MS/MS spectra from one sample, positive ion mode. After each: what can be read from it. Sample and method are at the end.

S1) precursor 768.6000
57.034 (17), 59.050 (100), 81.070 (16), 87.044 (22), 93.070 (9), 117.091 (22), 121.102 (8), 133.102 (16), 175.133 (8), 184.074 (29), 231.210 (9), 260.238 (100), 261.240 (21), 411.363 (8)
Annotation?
A weak lead: HexCer 38:3;O3, C44H81NO9, [M+H]+. This scan alone may not settle the call. Confidence 0.75. Eluted at 6.3 min.
Assigned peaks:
  57.034: C3H5O+
  59.050: C3H7O+
  81.070: C6H9+
  87.044: C4H7O2+
  93.070: C7H9+
  117.091: C6H13O2+
  121.102: C9H13+
  133.102: C10H13+
  175.133: C9H19O3+
  184.074: C9H12O4+•
  231.210: C17H27+
  260.238: C18H30N+
  411.363: C29H47O+

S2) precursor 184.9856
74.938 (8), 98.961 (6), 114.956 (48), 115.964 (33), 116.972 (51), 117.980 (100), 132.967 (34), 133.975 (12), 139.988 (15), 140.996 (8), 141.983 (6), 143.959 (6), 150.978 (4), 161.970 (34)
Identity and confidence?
Reads as inorganic or metal-containing ion. Confidence 0.80. Eluted at 6.3 min.

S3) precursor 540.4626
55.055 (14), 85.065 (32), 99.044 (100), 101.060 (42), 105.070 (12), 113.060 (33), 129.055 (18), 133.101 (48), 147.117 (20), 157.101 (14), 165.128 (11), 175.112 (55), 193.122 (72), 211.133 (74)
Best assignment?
Tentative composition C32H62NO5+. Confidence 0.58. Eluted at 6.2 min.
Assigned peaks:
  55.055: C4H7+
  85.065: C5H9O+
  99.044: C5H7O2+
  101.060: C5H9O2+
  105.070: C8H9+
  113.060: C6H9O2+
  129.055: C6H9O3+
  133.101: C10H13+
  147.117: C11H15+
  157.101: C12H13+
  165.128: C11H17O+
  175.112: C12H15O+
  193.122: C12H17O2+
  211.133: C12H19O3+

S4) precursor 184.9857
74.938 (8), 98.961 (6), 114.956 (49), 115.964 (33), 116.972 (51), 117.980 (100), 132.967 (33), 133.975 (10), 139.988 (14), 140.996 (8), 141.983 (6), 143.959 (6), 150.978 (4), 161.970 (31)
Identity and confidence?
Reads as inorganic or metal-containing ion. Confidence 0.80. Eluted at 6.4 min.

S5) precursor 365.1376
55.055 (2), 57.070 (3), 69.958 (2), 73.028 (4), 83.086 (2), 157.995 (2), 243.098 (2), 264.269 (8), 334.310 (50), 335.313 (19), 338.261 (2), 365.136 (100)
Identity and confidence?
By mass alone: 73.028 C3H5O2+, 57.070 C4H9+. Eluted at 6.5 min.

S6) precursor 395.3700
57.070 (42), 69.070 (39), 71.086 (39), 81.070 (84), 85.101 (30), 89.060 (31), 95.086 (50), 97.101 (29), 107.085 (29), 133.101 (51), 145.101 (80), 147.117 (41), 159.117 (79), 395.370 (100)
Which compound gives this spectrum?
Ion C29H47+, likely [M+H-2H2O]+ of C29H50O2; structure open. Confidence 0.86. Eluted at 6.2 min.
Assigned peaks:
  57.070: C4H9+
  69.070: C5H9+
  71.086: C5H11+
  81.070: C6H9+
  85.101: C6H13+
  95.086: C7H11+
  97.101: C7H13+
  107.085: C8H11+
  133.101: C10H13+
  145.101: C11H13+
  147.117: C11H15+
  159.117: C12H15+
  395.370: C29H47+ precursor

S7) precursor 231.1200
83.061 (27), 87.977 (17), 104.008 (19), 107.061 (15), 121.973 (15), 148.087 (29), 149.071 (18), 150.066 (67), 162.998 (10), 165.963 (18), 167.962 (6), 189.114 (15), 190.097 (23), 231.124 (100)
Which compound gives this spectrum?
By mass alone: 83.061 C4H7N2+. Eluted at 6.6 min.

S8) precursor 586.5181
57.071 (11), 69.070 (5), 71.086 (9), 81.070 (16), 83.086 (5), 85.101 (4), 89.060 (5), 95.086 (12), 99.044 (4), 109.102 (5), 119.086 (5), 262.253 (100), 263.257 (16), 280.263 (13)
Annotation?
Likely the lipid Cer 38:5;O2 (C38H67NO3, [M+H]+). Confidence 0.83. Eluted at 6.2 min.
Assigned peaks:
  57.071: C4H9+
  69.070: C5H9+
  71.086: C5H11+
  81.070: C6H9+
  83.086: C6H11+
  85.101: C6H13+
  95.086: C7H11+
  99.044: C5H7O2+
  109.102: C8H13+
  119.086: C9H11+
  262.253: C18H32N+
  280.263: C18H34NO+

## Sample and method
Organism: Homo sapiens
Instrument: Q Exactive
Run details: time: day 0; material: feces; method: C18 reverse phase, positive ESI, Q Exactive; extract: ethanol-water (9:1)
Tags: SEED, untargeted metabolomics, fecal
